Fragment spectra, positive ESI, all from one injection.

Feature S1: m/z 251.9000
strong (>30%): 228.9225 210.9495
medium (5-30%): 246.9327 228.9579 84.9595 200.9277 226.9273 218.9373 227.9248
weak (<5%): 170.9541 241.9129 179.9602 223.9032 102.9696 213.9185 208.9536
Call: Likely inorganic or metal-containing ion. Retention 36 s.

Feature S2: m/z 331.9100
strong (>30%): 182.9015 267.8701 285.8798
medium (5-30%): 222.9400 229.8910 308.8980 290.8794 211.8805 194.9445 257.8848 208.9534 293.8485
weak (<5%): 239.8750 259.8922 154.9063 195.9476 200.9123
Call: Likely inorganic or metal-containing ion. Retention 36 s.

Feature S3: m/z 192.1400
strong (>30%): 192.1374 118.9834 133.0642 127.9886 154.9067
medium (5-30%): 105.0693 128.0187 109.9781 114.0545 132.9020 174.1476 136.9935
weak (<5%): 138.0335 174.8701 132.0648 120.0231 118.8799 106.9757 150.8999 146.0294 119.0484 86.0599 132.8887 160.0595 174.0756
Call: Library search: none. No confident formula. Retention 41 s.

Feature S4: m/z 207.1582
strong (>30%): 131.1062 [C7H15O2+ (loss of C3H8O2)]
medium (5-30%): 147.0797 123.0438 119.0858 [C9H11+ (loss of CH12O4)] 138.1485
Call: Likely formula C10H22O4 ([M+H]+, ion C10H23O4+). Retention 271 s.

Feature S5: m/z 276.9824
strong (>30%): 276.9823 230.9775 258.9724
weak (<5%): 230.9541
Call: Likely inorganic or metal-containing ion. Retention 301 s.

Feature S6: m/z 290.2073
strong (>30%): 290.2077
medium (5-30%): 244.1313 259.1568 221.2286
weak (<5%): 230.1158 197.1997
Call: Ion formula C16H29NNaO2+; adduct and structure open. Another ion of the same compound would help confirm this. Retention 583 s.

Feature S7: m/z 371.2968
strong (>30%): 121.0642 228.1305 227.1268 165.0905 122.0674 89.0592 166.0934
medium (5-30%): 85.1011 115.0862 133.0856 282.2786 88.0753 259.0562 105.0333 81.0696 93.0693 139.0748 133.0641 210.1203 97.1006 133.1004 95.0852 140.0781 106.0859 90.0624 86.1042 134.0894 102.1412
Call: Ion formula probably C21H40NO4+. What was isolated is the M+1 isotope of that ion. Retention 643 s.

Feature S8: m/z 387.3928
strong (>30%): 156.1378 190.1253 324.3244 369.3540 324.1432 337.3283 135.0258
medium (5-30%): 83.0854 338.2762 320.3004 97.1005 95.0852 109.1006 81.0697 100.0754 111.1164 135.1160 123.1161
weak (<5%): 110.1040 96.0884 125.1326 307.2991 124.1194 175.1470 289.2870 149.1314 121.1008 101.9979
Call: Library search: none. No confident formula. Small ions: 156.1378 C9H18NO+, 135.1160 C10H15+, 123.1161 C9H15+, 111.1164 C8H15+, 109.1006 C8H13+, 100.0754 C5H10NO+, 97.1005 C7H13+, 95.0852 C7H11+, 83.0854 C6H11+, 81.0697 C6H9+. Retention 658 s.

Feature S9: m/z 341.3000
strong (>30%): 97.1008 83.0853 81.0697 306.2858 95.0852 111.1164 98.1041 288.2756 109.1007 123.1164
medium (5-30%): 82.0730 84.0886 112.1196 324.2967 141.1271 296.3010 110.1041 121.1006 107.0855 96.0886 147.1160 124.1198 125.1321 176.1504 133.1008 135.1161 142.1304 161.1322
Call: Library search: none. No confident formula. Small ions: 141.1271 C9H17O+, 135.1161 C10H15+, 133.1008 C10H13+, 125.1321 C9H17+, 123.1164 C9H15+, 121.1006 C9H13+, 111.1164 C8H15+, 109.1007 C8H13+, 107.0855 C8H11+, 97.1008 C7H13+, 95.0852 C7H11+, 83.0853 C6H11+, 81.0697 C6H9+. Retention 661 s.

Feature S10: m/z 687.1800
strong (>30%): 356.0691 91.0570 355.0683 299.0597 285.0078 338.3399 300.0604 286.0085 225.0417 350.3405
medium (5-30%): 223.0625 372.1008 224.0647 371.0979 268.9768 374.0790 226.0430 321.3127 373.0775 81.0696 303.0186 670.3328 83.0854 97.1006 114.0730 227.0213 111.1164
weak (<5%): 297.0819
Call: Likely siloxane background ion. Retention 662 s.

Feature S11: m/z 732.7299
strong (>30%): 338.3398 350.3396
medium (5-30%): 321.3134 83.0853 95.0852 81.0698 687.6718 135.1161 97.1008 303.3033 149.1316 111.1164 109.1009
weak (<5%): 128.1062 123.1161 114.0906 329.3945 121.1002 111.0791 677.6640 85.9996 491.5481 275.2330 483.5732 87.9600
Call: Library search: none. Formula candidates: C47H94N3O2+, score 0.19. Mass differences fit C2H7N to 687.6718. Small ions: 149.1316 C11H17+, 135.1161 C10H15+, 111.1164 C8H15+, 109.1009 C8H13+, 97.1008 C7H13+, 95.0852 C7H11+, 83.0853 C6H11+, 81.0698 C6H9+. Retention 684 s.

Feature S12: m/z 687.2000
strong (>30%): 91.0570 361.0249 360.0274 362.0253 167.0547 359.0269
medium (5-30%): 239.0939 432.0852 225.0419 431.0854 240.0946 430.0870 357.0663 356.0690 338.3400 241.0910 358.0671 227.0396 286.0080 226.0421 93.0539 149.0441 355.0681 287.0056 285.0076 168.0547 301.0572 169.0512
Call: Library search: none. No confident formula. Small ions: 168.0547 C10H6N3+, 149.0441 C5H9O5+, 93.0539 C3H9O3+. Retention 685 s.

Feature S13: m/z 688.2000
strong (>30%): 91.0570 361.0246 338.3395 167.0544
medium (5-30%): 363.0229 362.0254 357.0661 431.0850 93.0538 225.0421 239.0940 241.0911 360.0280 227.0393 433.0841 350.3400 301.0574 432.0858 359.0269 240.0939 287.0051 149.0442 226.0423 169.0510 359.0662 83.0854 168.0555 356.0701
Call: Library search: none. No confident formula. Small ions: 93.0538 C3H9O3+, 83.0854 C6H11+. Retention 685 s.

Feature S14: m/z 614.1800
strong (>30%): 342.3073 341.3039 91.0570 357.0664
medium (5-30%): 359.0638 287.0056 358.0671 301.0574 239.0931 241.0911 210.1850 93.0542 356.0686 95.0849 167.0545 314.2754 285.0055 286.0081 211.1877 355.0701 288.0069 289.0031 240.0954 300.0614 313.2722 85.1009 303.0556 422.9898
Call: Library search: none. No confident formula. Small ions: 95.0849 C7H11+, 93.0542 C3H9O3+, 85.1009 C6H13+. Retention 727 s.

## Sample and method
Source given for the study: environmental samples
MS platform: Q Exactive
Preparation in this study: Soil water solid phase extraction (PPL), eluted with methanol; reverse phase C18 LC-MS/MS, Q Exactive, positive electrospray.
Run details: setting: Amazon rain-forest soil; method: C18 reverse phase, positive mode, Q Exactive; extract: solid phase extraction (PPL), methanol; material: soil dissolved organic matter
Dataset: Soil DOM
Repository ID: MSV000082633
